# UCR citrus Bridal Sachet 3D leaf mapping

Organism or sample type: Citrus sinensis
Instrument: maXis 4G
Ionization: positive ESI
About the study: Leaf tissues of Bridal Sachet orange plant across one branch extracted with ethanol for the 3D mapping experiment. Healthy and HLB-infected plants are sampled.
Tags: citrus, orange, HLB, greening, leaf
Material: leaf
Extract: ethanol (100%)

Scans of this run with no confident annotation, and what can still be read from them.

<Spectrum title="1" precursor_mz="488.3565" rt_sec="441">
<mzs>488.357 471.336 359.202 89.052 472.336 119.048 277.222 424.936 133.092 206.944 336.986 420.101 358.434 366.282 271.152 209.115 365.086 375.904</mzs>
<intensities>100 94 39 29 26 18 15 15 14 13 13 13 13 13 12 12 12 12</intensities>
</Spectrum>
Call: Composition C26H50NO7+; not identified further. This scan alone may not settle the call.

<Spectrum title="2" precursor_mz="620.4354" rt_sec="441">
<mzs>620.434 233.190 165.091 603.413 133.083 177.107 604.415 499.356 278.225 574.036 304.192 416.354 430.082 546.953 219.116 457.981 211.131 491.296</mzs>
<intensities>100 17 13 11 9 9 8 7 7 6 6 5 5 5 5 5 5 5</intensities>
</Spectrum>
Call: Composition C32H62NO10+; not identified further. This scan alone may not settle the call.

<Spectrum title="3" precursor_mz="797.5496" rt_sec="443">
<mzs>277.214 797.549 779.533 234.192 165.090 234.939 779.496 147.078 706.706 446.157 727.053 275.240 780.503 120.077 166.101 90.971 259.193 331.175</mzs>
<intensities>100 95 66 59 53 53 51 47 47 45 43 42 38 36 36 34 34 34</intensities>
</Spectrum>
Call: Best ion formula, uncertain: C40H78NO14+. The selected precursor is its M+1 isotope peak.
